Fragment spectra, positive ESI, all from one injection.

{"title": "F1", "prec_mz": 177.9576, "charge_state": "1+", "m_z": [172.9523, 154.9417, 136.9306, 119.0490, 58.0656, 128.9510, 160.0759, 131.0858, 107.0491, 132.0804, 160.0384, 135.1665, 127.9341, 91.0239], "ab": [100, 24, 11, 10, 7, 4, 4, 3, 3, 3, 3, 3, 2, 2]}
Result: Likely inorganic or metal-containing ion. Observed at 0.6 min.

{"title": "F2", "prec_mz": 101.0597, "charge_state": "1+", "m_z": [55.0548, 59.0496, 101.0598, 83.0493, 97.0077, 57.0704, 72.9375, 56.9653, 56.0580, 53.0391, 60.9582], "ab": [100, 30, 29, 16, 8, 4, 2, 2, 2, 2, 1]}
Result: Tentatively 5-valerolactone, O=C1CCCCO1 (C5H8O2, [M+H]+). Likely class: Lactones. Observed at 0.7 min.
Peak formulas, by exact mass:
  m/z 101.0598 precursor
  m/z 83.0493 C5H7O+
  m/z 59.0496 C3H7O+
  m/z 55.0548 C4H7+
Chance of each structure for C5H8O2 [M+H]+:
  5-valerolactone, O=C1CCCCO1 (0.64)
  Gamma-Valerolactone, CC1CCC(=O)O1 (0.05)
  none of these (0.31)

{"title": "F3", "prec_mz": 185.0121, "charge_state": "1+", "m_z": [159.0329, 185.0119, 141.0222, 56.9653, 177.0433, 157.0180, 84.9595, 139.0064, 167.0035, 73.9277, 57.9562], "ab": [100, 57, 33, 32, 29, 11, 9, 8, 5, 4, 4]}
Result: Probably not a sample metabolite as such: calcium adduct ion, CaC6H9O4+. Observed at 0.7 min.

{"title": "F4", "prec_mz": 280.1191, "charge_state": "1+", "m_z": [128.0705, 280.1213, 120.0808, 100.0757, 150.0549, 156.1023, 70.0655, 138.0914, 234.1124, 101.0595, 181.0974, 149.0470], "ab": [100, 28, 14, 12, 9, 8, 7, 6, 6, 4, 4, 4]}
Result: Ion C14H18NO5+, likely [M+H]+ of C14H17NO5; structure open. Observed at 0.5 min.
Peak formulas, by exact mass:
  m/z 234.1124 C13H16NO3+
  m/z 156.1023 C8H14NO2+
  m/z 150.0549 C8H8NO2+
  m/z 138.0914 C8H12NO+
  m/z 128.0705 C6H10NO2+
  m/z 120.0808 C8H10N+
  m/z 100.0757 C5H10NO+
  m/z 70.0655 C4H8N+

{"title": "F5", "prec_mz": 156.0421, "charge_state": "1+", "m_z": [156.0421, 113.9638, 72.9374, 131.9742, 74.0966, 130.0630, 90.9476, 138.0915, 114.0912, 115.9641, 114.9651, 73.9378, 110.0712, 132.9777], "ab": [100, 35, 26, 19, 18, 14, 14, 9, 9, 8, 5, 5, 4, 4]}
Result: Formula: undetermined. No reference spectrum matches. Observed at 0.9 min.

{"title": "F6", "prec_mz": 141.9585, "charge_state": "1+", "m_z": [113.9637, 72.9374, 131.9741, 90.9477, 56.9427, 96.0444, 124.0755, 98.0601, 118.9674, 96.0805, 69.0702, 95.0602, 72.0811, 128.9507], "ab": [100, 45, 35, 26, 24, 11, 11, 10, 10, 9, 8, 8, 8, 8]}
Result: Probably not a sample metabolite as such: iron adduct ion, FeC3H4NO2+. Observed at 0.4 min.

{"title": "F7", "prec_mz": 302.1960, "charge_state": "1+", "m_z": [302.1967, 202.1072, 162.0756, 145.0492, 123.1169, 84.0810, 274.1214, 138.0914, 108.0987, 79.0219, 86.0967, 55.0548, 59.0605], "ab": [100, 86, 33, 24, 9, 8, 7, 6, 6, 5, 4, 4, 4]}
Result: Likely CC1(C)CC(O)CC(C)(C)N1CCOC(=O)CCC(=O)O (C15H27NO5, [M+H]+). Observed at 0.5 min.
Peak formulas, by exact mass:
  m/z 302.1967 precursor
  m/z 202.1072 C9H16NO4+
  m/z 162.0756 C6H12NO4+
  m/z 145.0492 C6H9O4+
  m/z 138.0914 C8H12NO+
  m/z 123.1169 C9H15+
  m/z 86.0967 C5H12N+
  m/z 84.0810 C5H10N+ tetrahydropyridinium (piperidine type)
  m/z 55.0548 C4H7+
Chance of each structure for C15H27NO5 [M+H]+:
  CC1(C)CC(O)CC(C)(C)N1CCOC(=O)CCC(=O)O (0.72)
  none of these (0.28)

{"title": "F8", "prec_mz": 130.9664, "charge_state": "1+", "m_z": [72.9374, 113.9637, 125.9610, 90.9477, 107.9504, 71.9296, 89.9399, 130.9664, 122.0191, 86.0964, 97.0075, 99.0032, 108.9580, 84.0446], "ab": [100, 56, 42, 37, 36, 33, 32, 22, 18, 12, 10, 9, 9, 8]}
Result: Likely inorganic or metal-containing ion. Observed at 0.6 min.

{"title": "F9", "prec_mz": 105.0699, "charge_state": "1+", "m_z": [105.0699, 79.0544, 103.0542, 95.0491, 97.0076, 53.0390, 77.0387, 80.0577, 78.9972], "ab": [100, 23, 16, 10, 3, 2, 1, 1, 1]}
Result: The ion is C8H9+. Observed at 0.6 min.

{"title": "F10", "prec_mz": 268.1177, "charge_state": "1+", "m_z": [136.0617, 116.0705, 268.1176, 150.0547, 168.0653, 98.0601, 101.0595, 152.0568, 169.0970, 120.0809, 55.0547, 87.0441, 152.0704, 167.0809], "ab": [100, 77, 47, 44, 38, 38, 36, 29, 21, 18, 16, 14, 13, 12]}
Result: Ion C13H18NO5+, likely [M+H]+ of C13H17NO5; structure open. Observed at 0.5 min.
Peak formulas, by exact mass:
  m/z 268.1176 precursor
  m/z 168.0653 C8H10NO3+
  m/z 152.0704 C8H10NO2+
  m/z 150.0547 C8H8NO2+
  m/z 120.0809 C8H10N+
  m/z 116.0705 C5H10NO2+
  m/z 101.0595 C5H9O2+
  m/z 98.0601 C5H8NO+
  m/z 87.0441 C4H7O2+
  m/z 55.0547 C4H7+

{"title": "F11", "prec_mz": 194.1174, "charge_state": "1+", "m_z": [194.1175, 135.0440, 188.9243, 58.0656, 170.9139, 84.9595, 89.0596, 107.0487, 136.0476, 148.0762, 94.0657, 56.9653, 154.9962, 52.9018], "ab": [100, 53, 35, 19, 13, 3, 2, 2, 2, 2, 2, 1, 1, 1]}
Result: Tentatively (4-carboxyphenyl)methyl-trimethylazanium, C[N+](C)(C)Cc1ccc(C(=O)O)cc1 (C11H16NO2, [M]+). Likely class: Benzene and substituted derivatives. Observed at 0.6 min.
Peak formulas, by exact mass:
  m/z 194.1175 precursor
  m/z 135.0440 C8H7O2+
  m/z 107.0487 C7H7O+
  m/z 58.0656 C3H8N+
Chance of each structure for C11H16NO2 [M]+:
  (4-carboxyphenyl)methyl-trimethylazanium, C[N+](C)(C)Cc1ccc(C(=O)O)cc1 (0.67)
  (3-carboxyphenyl)methyl-trimethylazanium, C[N+](C)(C)Cc1cccc(C(=O)O)c1 (0.03)
  none of these (0.30)

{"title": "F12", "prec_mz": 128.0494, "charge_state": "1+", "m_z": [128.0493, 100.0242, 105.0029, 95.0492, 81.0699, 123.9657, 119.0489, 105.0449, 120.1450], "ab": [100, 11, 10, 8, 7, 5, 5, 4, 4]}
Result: Best ion formula, uncertain: C9H6N+. Another ion of the same compound would help confirm this. Observed at 1.1 min.

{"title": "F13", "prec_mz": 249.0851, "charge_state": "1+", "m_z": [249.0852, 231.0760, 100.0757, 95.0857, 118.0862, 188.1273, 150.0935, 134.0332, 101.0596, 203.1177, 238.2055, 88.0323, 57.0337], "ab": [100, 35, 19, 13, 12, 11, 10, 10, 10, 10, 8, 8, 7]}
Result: Best ion formula, uncertain: C10H14N2NaO4+. Another ion of the same compound would help confirm this. Observed at 0.5 min.

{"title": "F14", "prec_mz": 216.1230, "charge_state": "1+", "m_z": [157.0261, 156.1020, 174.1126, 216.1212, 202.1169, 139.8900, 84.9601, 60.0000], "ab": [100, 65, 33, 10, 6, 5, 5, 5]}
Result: Best ion formula, uncertain: C10H18NO4+. Observed at 1.0 min.

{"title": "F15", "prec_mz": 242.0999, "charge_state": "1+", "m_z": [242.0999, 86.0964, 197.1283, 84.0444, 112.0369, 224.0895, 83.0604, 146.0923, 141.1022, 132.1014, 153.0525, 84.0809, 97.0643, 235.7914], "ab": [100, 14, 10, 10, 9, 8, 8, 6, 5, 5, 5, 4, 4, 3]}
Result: Tentatively pantothenic acid, CC(C)(CO)C(O)C(=O)NCCC(=O)O (C9H17NO5, [M+Na]+). Observed at 0.5 min.
Peak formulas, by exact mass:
  m/z 242.0999 precursor
  m/z 224.0895 C9H15NNaO4+
  m/z 153.0525 C6H10NaO3+
  m/z 132.1014 C6H14NO2+
  m/z 112.0369 C3H7NNaO2+
  m/z 97.0643 C6H9O+
  m/z 86.0964 C5H12N+
  m/z 84.0809 C5H10N+
  m/z 84.0444 C4H6NO+
Chance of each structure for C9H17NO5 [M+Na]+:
  pantothenic acid, CC(C)(CO)C(O)C(=O)NCCC(=O)O (0.57)
  none of these (0.43)

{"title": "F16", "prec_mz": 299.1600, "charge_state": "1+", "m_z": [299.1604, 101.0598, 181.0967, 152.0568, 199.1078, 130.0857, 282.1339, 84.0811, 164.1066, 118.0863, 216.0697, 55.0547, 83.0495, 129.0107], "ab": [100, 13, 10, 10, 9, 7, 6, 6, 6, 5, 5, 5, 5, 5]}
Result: Best ion formula, uncertain: C14H23N2O5+. This scan alone may not settle the call. Observed at 0.5 min.
Peak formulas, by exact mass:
  m/z 299.1604 precursor
  m/z 282.1339 C14H20NO5+
  m/z 199.1078 C9H15N2O3+
  m/z 181.0967 C9H13N2O2+
  m/z 164.1066 C10H14NO+
  m/z 130.0857 C6H12NO2+
  m/z 118.0863 C5H12NO2+
  m/z 101.0598 C5H9O2+
  m/z 84.0811 C5H10N+
  m/z 83.0495 C5H7O+
  m/z 55.0547 C4H7+

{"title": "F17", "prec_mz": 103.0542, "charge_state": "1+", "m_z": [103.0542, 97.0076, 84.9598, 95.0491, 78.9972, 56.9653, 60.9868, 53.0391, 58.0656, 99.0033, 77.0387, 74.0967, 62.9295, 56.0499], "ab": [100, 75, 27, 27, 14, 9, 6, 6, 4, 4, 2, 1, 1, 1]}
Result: The ion is C8H7+. Another ion of the same compound would help confirm this. Some main peaks are unassigned, so the spectrum may be mixed. Observed at 0.5 min.

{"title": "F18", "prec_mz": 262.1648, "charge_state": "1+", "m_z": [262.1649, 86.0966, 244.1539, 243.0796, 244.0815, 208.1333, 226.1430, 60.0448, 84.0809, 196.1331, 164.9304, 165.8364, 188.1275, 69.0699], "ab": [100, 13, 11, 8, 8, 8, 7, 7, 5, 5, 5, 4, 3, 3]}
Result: Best ion formula, uncertain: C12H24NO5+. Observed at 0.5 min.
Peak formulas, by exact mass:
  m/z 262.1649 precursor
  m/z 244.1539 C12H22NO4+
  m/z 226.1430 C12H20NO3+
  m/z 208.1333 C12H18NO2+
  m/z 196.1331 C11H18NO2+
  m/z 188.1275 C9H18NO3+
  m/z 86.0966 C5H12N+
  m/z 84.0809 C5H10N+
  m/z 69.0699 C5H9+
  m/z 60.0448 C2H6NO+
Chance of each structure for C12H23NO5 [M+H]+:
  CC(O)CC(O)C1CCC2C(O)C(O)C(CO)N12 (0.08)
  CC(O)CCC1CC(O)C2C(O)C(O)C(CO)N12 (0.07)
  none of these (0.85)

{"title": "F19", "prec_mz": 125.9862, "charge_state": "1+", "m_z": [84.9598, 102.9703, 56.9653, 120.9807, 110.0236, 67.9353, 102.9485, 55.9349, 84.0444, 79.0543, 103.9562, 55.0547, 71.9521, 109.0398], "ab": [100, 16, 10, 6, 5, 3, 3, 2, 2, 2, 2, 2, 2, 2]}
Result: Probably not a sample metabolite as such: calcium adduct ion, CaC3H4NO2+. Observed at 0.6 min.

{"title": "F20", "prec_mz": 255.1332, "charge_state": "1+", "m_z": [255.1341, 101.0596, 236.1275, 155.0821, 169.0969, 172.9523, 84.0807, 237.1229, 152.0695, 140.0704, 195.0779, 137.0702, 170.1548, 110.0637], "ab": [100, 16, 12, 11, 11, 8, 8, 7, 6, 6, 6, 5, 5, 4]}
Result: The ion is C12H19N2O4+. This scan alone may not settle the call. Observed at 0.5 min.
Peak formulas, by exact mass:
  m/z 255.1341 precursor
  m/z 237.1229 C12H17N2O3+
  m/z 169.0969 C8H13N2O2+
  m/z 155.0821 C7H11N2O2+
  m/z 140.0704 C7H10NO2+
  m/z 137.0702 C7H9N2O+
  m/z 101.0596 C5H9O2+
  m/z 84.0807 C5H10N+

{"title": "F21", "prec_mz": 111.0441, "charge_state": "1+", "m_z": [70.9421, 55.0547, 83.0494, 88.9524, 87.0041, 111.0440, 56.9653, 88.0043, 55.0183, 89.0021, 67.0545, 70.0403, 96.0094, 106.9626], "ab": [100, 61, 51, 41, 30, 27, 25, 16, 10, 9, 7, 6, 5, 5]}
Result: The ion is C6H7O2+. Observed at 0.7 min.

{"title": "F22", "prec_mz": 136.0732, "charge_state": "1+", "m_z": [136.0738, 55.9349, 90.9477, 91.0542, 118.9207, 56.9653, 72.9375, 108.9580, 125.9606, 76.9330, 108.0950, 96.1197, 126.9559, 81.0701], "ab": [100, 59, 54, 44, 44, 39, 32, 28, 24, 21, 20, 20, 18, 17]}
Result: Likely inorganic or metal-containing ion. Observed at 0.9 min.

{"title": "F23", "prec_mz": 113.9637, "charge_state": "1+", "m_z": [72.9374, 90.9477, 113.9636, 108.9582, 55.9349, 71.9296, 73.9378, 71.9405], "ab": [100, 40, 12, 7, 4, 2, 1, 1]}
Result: Likely inorganic or metal-containing ion. Observed at 0.8 min.

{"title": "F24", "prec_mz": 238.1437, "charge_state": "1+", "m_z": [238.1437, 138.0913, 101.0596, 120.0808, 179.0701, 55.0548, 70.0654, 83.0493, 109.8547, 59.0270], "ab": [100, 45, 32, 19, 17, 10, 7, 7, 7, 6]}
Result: Ion C13H20NO3+, likely [M+H]+ of C13H19NO3; structure open. Observed at 0.5 min.
Peak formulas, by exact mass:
  m/z 238.1437 precursor
  m/z 179.0701 C10H11O3+
  m/z 138.0913 C8H12NO+
  m/z 120.0808 C8H10N+
  m/z 101.0596 C5H9O2+
  m/z 83.0493 C5H7O+
  m/z 70.0654 C4H8N+
  m/z 55.0548 C4H7+
Chance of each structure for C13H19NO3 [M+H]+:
  7-Angelylretronecine, CC=C(C)C(=O)OC1CCN2CC=C(CO)C12 (0.38)
  CC=C(C)C(=O)OCC1=CCN2CCC(O)C12 (0.07)
  CC=C(C)C(=O)OCC1=CCN2CC(O)CC12 (0.06)
  CC=C(C)C(=O)OC1CC2C(CO)=CCN2C1 (0.05)
  none of these (0.44)

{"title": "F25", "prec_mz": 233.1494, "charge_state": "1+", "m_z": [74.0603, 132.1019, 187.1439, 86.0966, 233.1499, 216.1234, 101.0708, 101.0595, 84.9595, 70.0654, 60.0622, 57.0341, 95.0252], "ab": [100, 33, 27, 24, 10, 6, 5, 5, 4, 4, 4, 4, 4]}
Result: Ion C10H21N2O4+, likely [M+H]+ of C10H20N2O4; structure open. Likely class: Carboxylic acids and derivatives. Observed at 0.5 min.
Peak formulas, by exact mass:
  m/z 233.1499 precursor
  m/z 216.1234 C10H18NO4+
  m/z 187.1439 C9H19N2O2+
  m/z 132.1019 C6H14NO2+
  m/z 101.0708 C4H9N2O+
  m/z 101.0595 C5H9O2+
  m/z 86.0966 C5H12N+
  m/z 74.0603 C3H8NO+
Chance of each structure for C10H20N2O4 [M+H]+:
  Threonylleucine, CC(C)CC(NC(=O)C(N)C(C)O)C(=O)O (0.30)
  Thr-Ile, CCC(C)C(NC(=O)C(N)C(C)O)C(=O)O (0.10)
  none of these (0.60)

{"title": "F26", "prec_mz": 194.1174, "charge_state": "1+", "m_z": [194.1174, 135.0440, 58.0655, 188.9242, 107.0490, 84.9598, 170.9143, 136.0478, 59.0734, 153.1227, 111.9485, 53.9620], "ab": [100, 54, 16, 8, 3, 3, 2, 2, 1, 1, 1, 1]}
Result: Tentatively (4-carboxyphenyl)methyl-trimethylazanium, C[N+](C)(C)Cc1ccc(C(=O)O)cc1 (C11H16NO2, [M]+). Observed at 1.1 min.
Peak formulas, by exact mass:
  m/z 194.1174 precursor
  m/z 135.0440 C8H7O2+
  m/z 107.0490 C7H7O+
  m/z 58.0655 C3H8N+
Chance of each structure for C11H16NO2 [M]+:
  (4-carboxyphenyl)methyl-trimethylazanium, C[N+](C)(C)Cc1ccc(C(=O)O)cc1 (0.56)
  (3-carboxyphenyl)methyl-trimethylazanium, C[N+](C)(C)Cc1cccc(C(=O)O)c1 (0.06)
  none of these (0.38)

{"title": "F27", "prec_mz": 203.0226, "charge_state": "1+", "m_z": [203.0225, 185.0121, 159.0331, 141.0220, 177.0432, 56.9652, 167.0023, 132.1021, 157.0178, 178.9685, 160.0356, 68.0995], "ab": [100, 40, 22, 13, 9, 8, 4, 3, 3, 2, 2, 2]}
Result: Probably not a sample metabolite as such: calcium adduct ion, CaC6H11O5+. Observed at 0.7 min.

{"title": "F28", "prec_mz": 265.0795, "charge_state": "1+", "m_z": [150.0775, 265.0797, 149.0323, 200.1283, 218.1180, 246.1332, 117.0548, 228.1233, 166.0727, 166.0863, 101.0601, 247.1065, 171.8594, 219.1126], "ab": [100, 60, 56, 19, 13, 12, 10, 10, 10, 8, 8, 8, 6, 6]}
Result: The ion is C10H14N2NaO5+. Observed at 0.5 min.

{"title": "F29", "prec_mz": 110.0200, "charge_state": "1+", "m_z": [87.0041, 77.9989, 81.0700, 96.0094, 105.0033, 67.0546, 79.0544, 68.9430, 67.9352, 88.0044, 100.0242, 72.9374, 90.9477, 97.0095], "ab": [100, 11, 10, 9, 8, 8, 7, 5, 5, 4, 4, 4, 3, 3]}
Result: Probably not a sample metabolite as such: magnesium adduct ion, MgC2H4N3O+. This scan alone may not settle the call. Observed at 0.6 min.

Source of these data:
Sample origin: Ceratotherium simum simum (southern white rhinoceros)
Acquired on: Q Exactive
This injection: latitude and longitude as deposited: 32.88 N, 117.23 W; method: C18 reverse phase, positive ESI, Q Exactive; material: feces; sex: female; setting: zoo; extract: methanol-water (1:1); health: healthy
Study: SD Zoo - Rhino fecal samples 2019
Keywords: Rhino, fecal
